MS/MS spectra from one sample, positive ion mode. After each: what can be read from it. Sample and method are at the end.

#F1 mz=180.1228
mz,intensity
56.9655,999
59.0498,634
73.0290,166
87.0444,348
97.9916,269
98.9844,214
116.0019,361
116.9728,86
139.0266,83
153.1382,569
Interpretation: Fragments with one fitting formula: 59.0498 C3H7O+. No formula scored well. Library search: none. It comes off at 639 s.

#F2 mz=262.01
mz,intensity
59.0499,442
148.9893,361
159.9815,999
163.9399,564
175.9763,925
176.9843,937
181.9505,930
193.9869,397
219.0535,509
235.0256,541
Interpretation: Reads as inorganic or metal-containing ion. It comes off at 574 s.

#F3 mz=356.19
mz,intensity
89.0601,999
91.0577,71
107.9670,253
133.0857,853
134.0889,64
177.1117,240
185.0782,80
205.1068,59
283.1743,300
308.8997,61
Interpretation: Fragments with one fitting formula: 89.0601 C4H9O2+. Often a marker: 89.0601 (polyethylene glycol unit); isomers are possible. No formula scored well. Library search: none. It comes off at 638 s.

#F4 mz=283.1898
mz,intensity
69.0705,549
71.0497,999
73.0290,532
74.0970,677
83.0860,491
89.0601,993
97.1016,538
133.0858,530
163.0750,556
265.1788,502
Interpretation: Fragments with one fitting formula: 97.1016 C7H13+, 89.0601 C4H9O2+, 83.0860 C6H11+, 74.0970 C4H12N+, 73.0290 C3H5O2+, 71.0497 C4H7O+, 69.0705 C5H9+. Often a marker: 89.0601 (polyethylene glycol unit); isomers are possible. No formula scored well. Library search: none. It comes off at 561 s.

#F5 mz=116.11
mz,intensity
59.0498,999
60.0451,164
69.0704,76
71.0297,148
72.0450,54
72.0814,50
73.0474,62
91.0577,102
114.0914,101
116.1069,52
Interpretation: No formula scored well. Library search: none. It comes off at 602 s.

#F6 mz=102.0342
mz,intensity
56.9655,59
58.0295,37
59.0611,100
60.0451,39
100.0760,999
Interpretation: No formula scored well. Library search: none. It comes off at 595 s.

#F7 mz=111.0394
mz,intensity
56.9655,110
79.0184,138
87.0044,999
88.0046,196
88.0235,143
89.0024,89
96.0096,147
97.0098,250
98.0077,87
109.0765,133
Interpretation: No formula scored well. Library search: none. It comes off at 667 s.

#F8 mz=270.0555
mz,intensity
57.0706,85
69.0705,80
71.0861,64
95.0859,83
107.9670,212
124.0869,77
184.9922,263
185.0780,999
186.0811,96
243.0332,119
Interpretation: Fragments with one fitting formula: 124.0869 C6H10N3+, 95.0859 C7H11+, 69.0705 C5H9+, 57.0706 C4H9+. No formula scored well. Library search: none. It comes off at 585 s.

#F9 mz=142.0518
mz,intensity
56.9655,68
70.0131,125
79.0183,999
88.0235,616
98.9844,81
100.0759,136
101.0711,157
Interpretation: Fragments with one fitting formula: 79.0183 C5H3O+. No formula scored well. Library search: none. It comes off at 636 s.

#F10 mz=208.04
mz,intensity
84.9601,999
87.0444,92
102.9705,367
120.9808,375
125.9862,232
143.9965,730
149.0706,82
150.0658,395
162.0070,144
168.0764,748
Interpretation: Fragments with one fitting formula: 87.0444 C4H7O2+. No formula scored well. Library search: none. It comes off at 604 s.

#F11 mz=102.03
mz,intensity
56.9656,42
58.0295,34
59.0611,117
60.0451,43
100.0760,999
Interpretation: No formula scored well. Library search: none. It comes off at 630 s.

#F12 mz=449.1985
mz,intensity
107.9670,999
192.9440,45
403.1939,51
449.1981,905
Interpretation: No formula scored well. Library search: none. It comes off at 654 s.

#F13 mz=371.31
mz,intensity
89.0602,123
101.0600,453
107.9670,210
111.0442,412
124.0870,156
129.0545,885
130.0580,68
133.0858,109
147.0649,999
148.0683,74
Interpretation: Fragments with one fitting formula: 124.0870 C6H10N3+, 111.0442 C6H7O2+, 101.0600 C5H9O2+, 89.0602 C4H9O2+. No formula scored well. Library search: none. It comes off at 635 s.

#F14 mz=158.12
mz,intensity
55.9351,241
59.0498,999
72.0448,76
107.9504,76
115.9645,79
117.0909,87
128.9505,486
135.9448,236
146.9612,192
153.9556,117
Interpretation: Fragments with one fitting formula: 59.0498 C3H7O+. No formula scored well. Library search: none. It comes off at 582 s.

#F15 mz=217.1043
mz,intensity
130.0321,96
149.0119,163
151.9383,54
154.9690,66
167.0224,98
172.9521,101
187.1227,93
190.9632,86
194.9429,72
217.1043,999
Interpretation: No formula scored well. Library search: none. It comes off at 620 s.

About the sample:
Source: Nostoc punctiforme
Mass spectrometer: Q Exactive
Preparation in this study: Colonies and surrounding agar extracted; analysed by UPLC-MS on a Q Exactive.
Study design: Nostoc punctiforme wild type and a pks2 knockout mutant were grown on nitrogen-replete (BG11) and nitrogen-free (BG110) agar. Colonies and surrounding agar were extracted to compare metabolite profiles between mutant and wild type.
Strain: ATCC 29133 (PCC 73102)
Genotype: pks2 knockout
Extract: colony and surrounding agar
Medium: BG110 agar (no nitrogen)
Dataset: Nostoc punctiforme ATCC 29133
MassIVE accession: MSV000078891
